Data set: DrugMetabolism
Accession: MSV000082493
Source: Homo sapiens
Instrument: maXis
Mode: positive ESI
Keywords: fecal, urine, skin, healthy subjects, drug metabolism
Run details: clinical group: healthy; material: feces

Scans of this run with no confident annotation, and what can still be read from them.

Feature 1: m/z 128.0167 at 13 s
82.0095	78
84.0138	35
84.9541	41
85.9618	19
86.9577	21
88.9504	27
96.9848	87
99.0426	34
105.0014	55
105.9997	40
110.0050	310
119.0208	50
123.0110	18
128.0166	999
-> Likely formula C5H5NOS ([M+H]+, ion C5H6NOS+).

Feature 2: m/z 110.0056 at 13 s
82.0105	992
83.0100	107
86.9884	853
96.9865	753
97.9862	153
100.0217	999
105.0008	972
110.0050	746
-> Ion formula C5H4NS+; adduct and structure open. Another ion of the same compound would help confirm this. Some main peaks are unassigned, so the spectrum may be mixed.

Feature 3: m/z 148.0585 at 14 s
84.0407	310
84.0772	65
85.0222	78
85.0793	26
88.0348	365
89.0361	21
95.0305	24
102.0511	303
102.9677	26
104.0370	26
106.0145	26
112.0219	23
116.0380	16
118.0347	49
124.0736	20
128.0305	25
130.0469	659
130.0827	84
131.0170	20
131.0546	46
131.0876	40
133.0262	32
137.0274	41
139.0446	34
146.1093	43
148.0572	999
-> Ion formula probably C3H11NNaO4+. Another ion of the same compound would help confirm this. Estimated probability 0.73.
Peak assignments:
148.0572 C3H11NNaO4+ precursor
130.0469 C3H9NNaO3+
84.0407 C2H7NNaO+

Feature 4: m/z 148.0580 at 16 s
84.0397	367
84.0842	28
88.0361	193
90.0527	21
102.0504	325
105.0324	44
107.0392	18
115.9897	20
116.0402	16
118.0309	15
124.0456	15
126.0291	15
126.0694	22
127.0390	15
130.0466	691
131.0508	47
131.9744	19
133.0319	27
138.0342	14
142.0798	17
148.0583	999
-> Ion formula probably C3H11NNaO4+. Another ion of the same compound would help confirm this.

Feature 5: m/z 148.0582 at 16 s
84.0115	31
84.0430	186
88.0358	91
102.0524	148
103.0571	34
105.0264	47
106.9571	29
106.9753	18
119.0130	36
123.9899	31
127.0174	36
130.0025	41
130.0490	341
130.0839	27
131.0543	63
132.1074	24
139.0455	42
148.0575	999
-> Ion formula probably C3H11NNaO4+. Another ion of the same compound would help confirm this.

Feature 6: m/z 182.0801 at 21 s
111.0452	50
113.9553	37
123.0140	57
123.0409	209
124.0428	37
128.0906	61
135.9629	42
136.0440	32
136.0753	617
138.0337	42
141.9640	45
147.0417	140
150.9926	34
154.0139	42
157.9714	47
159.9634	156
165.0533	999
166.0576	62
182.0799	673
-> [M+H]+ of C9H11NO3: Tyrosine, NC(Cc1ccc(O)cc1)C(=O)O. This scan alone may not settle the call. Estimated probability 0.91.
Chance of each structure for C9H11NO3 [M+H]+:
Tyrosine, NC(Cc1ccc(O)cc1)C(=O)O, p=0.91
other, p=0.09
Peak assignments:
182.0799 C9H12NO3+ precursor
165.0533 C9H9O3+
147.0417 C9H7O2+
136.0753 C8H10NO+ tyrosine immonium
111.0452 C6H7O2+

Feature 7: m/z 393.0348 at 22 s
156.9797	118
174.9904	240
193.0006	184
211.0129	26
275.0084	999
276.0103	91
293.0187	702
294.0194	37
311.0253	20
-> Likely metal adduct ion. Estimated probability 0.52.

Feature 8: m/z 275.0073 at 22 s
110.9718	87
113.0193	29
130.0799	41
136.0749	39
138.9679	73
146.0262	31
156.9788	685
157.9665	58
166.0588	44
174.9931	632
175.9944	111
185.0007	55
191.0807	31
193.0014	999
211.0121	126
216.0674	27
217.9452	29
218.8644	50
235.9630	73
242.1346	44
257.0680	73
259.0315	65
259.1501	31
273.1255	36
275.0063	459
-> Likely metal adduct ion. This scan alone may not settle the call. Estimated probability 0.71.

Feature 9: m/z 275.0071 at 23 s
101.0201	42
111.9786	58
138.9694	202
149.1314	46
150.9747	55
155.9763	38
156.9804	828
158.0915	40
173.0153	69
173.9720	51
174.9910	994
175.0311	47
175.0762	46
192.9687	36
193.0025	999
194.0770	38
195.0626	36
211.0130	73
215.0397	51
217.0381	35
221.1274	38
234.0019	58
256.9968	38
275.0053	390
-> Likely metal adduct ion. Estimated probability 0.73.

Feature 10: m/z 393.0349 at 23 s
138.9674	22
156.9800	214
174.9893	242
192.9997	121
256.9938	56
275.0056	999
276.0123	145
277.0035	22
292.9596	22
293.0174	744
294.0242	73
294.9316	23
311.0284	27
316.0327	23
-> Likely metal adduct ion. Estimated probability 0.52.

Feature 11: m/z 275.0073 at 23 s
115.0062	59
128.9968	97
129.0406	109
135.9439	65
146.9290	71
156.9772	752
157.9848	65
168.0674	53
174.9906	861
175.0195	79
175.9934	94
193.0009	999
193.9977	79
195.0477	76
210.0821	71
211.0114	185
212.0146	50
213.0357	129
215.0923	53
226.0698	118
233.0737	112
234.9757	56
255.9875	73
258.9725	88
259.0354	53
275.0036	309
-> Likely metal adduct ion. This scan alone may not settle the call. Estimated probability 0.71.

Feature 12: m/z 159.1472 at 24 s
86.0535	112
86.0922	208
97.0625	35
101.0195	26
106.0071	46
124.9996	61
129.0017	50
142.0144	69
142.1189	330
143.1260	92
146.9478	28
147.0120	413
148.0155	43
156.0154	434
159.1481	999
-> Ion formula probably C8H19N2O+. This scan alone may not settle the call.

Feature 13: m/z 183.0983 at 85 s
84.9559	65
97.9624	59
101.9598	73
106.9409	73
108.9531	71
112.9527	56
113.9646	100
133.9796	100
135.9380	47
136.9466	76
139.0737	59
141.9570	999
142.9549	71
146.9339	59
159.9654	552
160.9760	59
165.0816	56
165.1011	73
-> Likely inorganic or metal-containing ion. Estimated probability 0.80.

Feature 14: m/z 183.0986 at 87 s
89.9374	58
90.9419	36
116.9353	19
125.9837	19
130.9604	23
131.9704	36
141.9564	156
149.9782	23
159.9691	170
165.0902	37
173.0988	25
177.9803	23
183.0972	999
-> Likely inorganic or metal-containing ion. Estimated probability 0.80.

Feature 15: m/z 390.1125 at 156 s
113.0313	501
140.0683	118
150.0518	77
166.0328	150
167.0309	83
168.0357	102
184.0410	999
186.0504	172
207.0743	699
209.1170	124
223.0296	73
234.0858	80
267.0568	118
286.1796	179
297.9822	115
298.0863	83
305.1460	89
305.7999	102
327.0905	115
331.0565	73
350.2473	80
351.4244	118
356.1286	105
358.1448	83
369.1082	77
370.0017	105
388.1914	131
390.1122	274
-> [M+H]+ of C18H19N3O5S; a weak lead is cefprozil, CC=CC1=C(C(=O)O)N2C(=O)C(NC(=O)C(N)c3ccc(O)cc3)C2SC1 or something close to it. Class: Lactams. Estimated probability 0.58.
Chance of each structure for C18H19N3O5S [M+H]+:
cefprozil, CC=CC1=C(C(=O)O)N2C(=O)C(NC(=O)C(N)c3ccc(O)cc3)C2SC1, p=0.58
C=CCC1=C(C(=O)O)N2C(=O)C(NC(=O)C(N)c3ccc(O)cc3)C2SC1, p=0.05
CC=CC1=CSC2C(NC(=O)C(N)c3ccc(O)cc3)C(=O)N2C1C(=O)O, p=0.04
other, p=0.33
Peak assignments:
390.1122 C18H20N3O5S+ precursor
267.0568 C15H11N2OS+
234.0858 C11H12N3O3+
209.1170 C12H17O3+
207.0743 C10H11N2O3+
186.0504 C6H8N3O4+
184.0410 C8H10NO2S+
166.0328 C8H8NOS+
140.0683 C7H10NO2+

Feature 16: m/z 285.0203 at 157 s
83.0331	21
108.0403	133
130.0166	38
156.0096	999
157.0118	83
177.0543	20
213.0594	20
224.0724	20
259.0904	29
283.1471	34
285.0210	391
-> [M+H]+ of C10H9ClN4O2S, probably Sulfachloropyridazine, Nc1ccc(S(=O)(=O)Nc2ccc(Cl)nn2)cc1. Class: Benzene and substituted derivatives. Estimated probability 0.88.
Chance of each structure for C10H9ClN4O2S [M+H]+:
Sulfachloropyridazine, Nc1ccc(S(=O)(=O)Nc2ccc(Cl)nn2)cc1, p=0.88
Sulfaclozine, Nc1ccc(S(=O)(=O)Nc2cncc(Cl)n2)cc1, p=0.04
other, p=0.08
Peak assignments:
285.0210 C10H10ClN4O2S+ precursor
156.0096 C6H6NO2S+

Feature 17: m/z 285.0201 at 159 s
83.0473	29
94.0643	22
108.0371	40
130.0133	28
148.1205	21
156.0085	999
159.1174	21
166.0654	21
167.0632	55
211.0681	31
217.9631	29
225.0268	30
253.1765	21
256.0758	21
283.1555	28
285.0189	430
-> [M+H]+ of C10H9ClN4O2S; best candidate, uncertain: Sulfaclozine, Nc1ccc(S(=O)(=O)Nc2cncc(Cl)n2)cc1. Class: Benzene and substituted derivatives. Estimated probability 0.58.
Chance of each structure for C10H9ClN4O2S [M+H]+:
Sulfaclozine, Nc1ccc(S(=O)(=O)Nc2cncc(Cl)n2)cc1, p=0.58
Sulfachloropyridazine, Nc1ccc(S(=O)(=O)Nc2ccc(Cl)nn2)cc1, p=0.32
sulfachlorpyrazine, Nc1ccc(S(=O)(=O)Nc2cnc(Cl)cn2)cc1, p=0.04
other, p=0.06

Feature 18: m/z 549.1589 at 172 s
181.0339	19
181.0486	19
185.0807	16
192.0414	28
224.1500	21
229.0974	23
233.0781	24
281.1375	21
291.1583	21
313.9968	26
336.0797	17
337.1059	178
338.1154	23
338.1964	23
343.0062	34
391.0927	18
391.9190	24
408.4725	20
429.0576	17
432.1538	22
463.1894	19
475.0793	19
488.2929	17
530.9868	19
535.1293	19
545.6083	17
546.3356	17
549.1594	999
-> Likely formula C24H30O13 ([M+Na]+, ion C24H30NaO13+). Another ion of the same compound would help confirm this. Estimated probability 0.73.
Peak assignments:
549.1594 C24H30NaO13+ precursor
475.0793 C20H20NaO12+
429.0576 C15H18NaO13+
343.0062 C14H8NaO9+
185.0807 C9H13O4+
181.0486 C9H9O4+
181.0339 C5H9O7+

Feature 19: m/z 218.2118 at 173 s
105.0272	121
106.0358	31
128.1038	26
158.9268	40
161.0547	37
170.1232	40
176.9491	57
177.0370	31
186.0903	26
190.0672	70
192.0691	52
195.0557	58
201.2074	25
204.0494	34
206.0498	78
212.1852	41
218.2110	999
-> Ion formula probably C12H28NO2+. This scan alone may not settle the call.
